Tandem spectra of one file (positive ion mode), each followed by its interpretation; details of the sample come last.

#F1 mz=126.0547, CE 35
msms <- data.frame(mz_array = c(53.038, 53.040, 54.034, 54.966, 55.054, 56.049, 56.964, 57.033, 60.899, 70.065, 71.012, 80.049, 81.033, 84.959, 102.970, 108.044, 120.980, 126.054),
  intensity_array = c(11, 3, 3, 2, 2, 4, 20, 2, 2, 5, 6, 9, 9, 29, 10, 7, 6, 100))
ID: Likely formula C6H7NO2 ([M+H]+, ion C6H8NO2+). tR 8.7 min.

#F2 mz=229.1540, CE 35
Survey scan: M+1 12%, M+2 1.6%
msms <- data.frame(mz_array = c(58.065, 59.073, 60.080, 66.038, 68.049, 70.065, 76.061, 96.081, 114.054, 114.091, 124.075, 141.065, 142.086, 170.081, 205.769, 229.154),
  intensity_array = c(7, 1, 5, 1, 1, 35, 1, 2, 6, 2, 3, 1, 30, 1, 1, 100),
  annotation = c("C3H8N+", NA, "C3H10N+", NA, "C4H6N+", "C4H8N+", NA, "C6H10N+", "C5H8NO2+", "C6H12NO+", "C7H10NO+", NA, "C7H12NO2+ (C4H9NO lost)", NA, NA, "C11H21N2O3+ (precursor)"))
ID: [M]+ of C11H21N2O3; best candidate, uncertain: Tmap, CC(C(=O)N1CCCC1C(=O)[O-])[N+](C)(C)C. Likely class: Carboxylic acids and derivatives. (p = 0.70). tR 8.7 min.
Chance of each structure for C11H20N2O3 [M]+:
  Tmap, CC(C(=O)N1CCCC1C(=O)[O-])[N+](C)(C)C: 70%
  not listed: 30%

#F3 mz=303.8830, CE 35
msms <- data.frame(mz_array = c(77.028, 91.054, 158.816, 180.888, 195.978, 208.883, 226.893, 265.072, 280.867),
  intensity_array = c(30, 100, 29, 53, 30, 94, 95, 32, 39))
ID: Likely inorganic or metal-containing ion. (p = 0.80) The spectrum may be mixed. tR 8.7 min.

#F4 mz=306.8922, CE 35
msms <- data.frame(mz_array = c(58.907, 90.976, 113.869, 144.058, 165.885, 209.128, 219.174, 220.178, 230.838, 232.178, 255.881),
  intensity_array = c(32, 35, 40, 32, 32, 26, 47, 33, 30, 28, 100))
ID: Likely inorganic or metal-containing ion. (p = 0.80). tR 8.7 min.

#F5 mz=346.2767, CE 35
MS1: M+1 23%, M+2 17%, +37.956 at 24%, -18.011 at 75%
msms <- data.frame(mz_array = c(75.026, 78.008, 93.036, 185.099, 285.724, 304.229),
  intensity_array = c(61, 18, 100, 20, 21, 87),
  annotation = c("C3H7S+", NA, "C3H9OS+", "C10H17OS+", NA, "C16H34NO2S+ (C3H6 lost)"))
ID: Best ion formula, uncertain: C19H40NO2S+. This scan alone may not settle the call. (p = 0.70). tR 8.7 min.

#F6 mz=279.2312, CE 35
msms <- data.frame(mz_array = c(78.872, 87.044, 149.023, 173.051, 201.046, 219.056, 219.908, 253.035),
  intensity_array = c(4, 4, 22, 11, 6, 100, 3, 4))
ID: Best ion formula, uncertain: C18H31O2+. The call may need more than this one scan. The spectrum may be mixed. tR 8.7 min.

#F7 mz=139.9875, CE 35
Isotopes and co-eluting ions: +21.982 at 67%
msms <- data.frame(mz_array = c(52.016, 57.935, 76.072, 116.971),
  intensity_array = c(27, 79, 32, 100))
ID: Likely inorganic or metal-containing ion. (p = 0.65). tR 8.7 min.

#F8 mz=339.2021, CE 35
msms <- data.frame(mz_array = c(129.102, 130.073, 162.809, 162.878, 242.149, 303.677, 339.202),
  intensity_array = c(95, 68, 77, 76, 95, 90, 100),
  annotation = c("C6H13N2O+", NA, NA, NA, "C11H20N3O3+ (C5H7NO lost)", NA, "C16H27N4O4+ (precursor)"))
ID: Likely formula C16H26N4O4 ([M+H]+, ion C16H27N4O4+). Likely class: Carboxylic acids and derivatives. This scan alone may not settle the call. (p = 0.87). tR 8.7 min.

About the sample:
Sample origin: Homo sapiens
Acquired on: Obitrap ID-X Tribrid
Sample metadata: clinical group: deceased body donor; method: HILIC, positive ESI, metabolomics; time: 2-10 days (fresh, pre-placement); decomposition stage: Fresh; material: tibial bone
Title: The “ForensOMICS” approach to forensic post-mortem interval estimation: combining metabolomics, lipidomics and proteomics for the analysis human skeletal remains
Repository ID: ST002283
